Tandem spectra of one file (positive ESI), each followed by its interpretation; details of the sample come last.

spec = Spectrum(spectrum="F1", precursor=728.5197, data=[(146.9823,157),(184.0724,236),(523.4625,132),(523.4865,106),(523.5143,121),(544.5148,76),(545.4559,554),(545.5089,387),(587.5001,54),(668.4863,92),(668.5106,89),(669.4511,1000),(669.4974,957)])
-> Tentative composition C38H76NNaO8P+. Likely class: Glycerophospholipids. This scan alone may not settle the call. Estimated probability 0.73. Retention 6.0 min.
Assigned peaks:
  m/z 146.9823 C2H5NaO4P+
  m/z 545.5089 C33H70O3P+
  m/z 587.5001 C36H68NaO4+
  m/z 669.4511 C35H67NaO8P+ (C3H9N lost)

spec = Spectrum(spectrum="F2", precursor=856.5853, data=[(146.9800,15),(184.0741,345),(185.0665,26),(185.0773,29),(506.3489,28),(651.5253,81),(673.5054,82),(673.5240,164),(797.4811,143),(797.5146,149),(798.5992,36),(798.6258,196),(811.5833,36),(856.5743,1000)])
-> C50H83NO8P+; most likely C50H82NO8P as [M+H]+. No structure assigned. Likely class: Glycerophospholipids. Estimated probability 0.87. Retention 6.8 min.
Assigned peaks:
  m/z 184.0741 C5H15NO4P+
  m/z 673.5240 C45H69O4+
  m/z 797.5146 C47H74O8P+ (C3H9N lost)

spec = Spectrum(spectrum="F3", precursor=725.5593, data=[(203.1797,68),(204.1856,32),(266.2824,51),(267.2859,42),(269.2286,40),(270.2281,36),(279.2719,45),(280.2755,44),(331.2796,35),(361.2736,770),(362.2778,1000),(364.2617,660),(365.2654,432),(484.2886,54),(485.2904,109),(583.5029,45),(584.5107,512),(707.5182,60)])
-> Formula candidates: C41H78N2O6P+, score 0.29. Retention 6.7 min.

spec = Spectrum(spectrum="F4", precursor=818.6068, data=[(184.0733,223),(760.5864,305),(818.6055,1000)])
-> Tentative composition C48H85NO7P+. This scan alone may not settle the call. Retention 6.6 min.

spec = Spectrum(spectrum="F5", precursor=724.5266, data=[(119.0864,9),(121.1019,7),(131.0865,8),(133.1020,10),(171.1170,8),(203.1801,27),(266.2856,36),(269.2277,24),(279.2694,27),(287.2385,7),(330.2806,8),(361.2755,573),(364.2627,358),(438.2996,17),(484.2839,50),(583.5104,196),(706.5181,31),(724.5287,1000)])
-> Tentatively the lipid PE O-36:5 (C41H74NO7P, [M+H]+). Estimated probability 0.59. Retention 6.6 min.
Assigned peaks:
  m/z 203.1801 C15H23+
  m/z 266.2856 C18H36N+
  m/z 269.2277 C20H29+
  m/z 279.2694 C19H35O+
  m/z 361.2755 C23H37O3+
  m/z 484.2839 C25H43NO6P+
  m/z 583.5104 C39H67O3+
  m/z 706.5181 C41H73NO6P+ (H2O lost)
  m/z 724.5287 C41H75NO7P+ precursor

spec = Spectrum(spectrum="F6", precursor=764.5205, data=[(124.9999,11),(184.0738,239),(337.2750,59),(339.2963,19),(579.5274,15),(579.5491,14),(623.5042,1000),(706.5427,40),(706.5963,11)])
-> Composition C43H75NO8P+; not identified further. Retention 6.0 min.

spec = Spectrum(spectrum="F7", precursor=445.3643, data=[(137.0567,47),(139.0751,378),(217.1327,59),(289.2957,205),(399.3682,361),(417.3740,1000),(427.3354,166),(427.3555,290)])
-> Tentative composition C29H49O3+. This scan alone may not settle the call. Estimated probability 0.87. Retention 6.6 min.
Assigned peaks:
  m/z 139.0751 C8H11O2+
  m/z 417.3740 C28H49O2+ (CO lost)
Ranked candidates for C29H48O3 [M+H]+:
  0.08 CC(=O)Oc1cc(C)c2c(c1)CCC(C)(CCCC(C)CCCC(C)CCCC(C)C)O2
  0.03 CC(=CCC1=C(C)C(=O)C2(C)OC2(C)C1=O)CCCC(C)CCCC(C)CCCC(C)C
  0.89 not listed

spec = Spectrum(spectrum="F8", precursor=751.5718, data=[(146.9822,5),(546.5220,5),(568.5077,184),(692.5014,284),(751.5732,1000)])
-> C41H81N2NaO6P+; most likely C41H81N2O6P as [M+Na]+. No structure assigned. Likely class: Sphingolipids. Estimated probability 0.88. Retention 6.0 min.
Assigned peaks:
  m/z 692.5014 C38H72NNaO6P+ (C3H9N lost)
  m/z 751.5732 C41H81N2NaO6P+ precursor

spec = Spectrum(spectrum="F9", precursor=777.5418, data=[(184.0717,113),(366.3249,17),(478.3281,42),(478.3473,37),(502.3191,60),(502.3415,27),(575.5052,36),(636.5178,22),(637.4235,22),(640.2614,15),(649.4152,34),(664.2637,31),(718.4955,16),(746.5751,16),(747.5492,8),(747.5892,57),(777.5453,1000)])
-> Tentative composition C40H78N2O10P+. This scan alone may not settle the call. Retention 6.3 min.

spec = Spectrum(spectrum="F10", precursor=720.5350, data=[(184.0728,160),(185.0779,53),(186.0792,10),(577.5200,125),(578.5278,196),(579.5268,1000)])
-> Tentatively the lipid PE 34:1 (C39H76NO8P, [M+H]+). The selected precursor is its M+2 isotope peak. Estimated probability 0.68. Retention 6.8 min.

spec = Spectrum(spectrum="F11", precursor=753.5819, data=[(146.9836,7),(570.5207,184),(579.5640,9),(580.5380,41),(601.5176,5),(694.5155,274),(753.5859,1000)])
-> C41H83N2NaO6P+; most likely C41H83N2O6P as [M+Na]+. No structure assigned. Likely class: Sphingolipids. Estimated probability 0.86. Retention 6.5 min.
Assigned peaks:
  m/z 694.5155 C38H74NNaO6P+ (C3H9N lost)
  m/z 753.5859 C41H83N2NaO6P+ precursor

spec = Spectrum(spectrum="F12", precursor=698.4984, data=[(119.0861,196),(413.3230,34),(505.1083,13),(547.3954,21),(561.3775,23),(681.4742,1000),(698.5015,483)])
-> Tentative composition C42H68NO7+. Estimated probability 0.58. Retention 6.1 min.
Assigned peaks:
  m/z 119.0861 C9H11+
  m/z 681.4742 C42H65O7+ (NH3 lost)
  m/z 698.5015 C42H68NO7+ precursor
Ranked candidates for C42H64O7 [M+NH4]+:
  0.14 CCCCCCCCCCCCCCCCCC(=O)OCC(O)C1OC(c2ccc(C)c(C)c2)OC2COC(c3ccc(C)c(C)c3)OC21
  0.86 not listed

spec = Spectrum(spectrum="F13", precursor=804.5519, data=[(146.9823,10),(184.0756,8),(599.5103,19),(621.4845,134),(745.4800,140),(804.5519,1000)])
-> C44H80NNaO8P+; most likely C44H80NO8P as [M+Na]+. No structure assigned. Likely class: Glycerophospholipids. Estimated probability 0.74. Retention 6.0 min.
Assigned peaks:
  m/z 146.9823 C2H5NaO4P+
  m/z 184.0756 C12H10NO+
  m/z 599.5103 C42H65NO+•
  m/z 745.4800 C41H71NaO8P+ (C3H9N lost)
  m/z 804.5519 C44H80NNaO8P+ precursor

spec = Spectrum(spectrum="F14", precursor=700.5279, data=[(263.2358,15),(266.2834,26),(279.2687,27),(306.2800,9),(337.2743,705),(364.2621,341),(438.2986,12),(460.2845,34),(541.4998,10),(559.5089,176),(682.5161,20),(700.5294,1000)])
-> Tentatively the lipid PE O-34:3 (C39H74NO7P, [M+H]+). Estimated probability 0.58. Retention 6.7 min.
Assigned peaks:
  m/z 337.2743 C21H37O3+
  m/z 364.2621 C18H39NO4P+
  m/z 460.2845 C23H43NO6P+
  m/z 559.5089 C37H67O3+
  m/z 700.5294 C39H75NO7P+ precursor

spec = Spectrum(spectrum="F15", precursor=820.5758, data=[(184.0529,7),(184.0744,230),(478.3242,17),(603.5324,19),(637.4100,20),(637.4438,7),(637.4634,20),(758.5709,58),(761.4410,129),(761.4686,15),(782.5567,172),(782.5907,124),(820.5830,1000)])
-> Tentative composition C45H84NNaO8P+. This ion alone may not settle the call. Retention 6.2 min.

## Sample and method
Run type: pooled QC
Method: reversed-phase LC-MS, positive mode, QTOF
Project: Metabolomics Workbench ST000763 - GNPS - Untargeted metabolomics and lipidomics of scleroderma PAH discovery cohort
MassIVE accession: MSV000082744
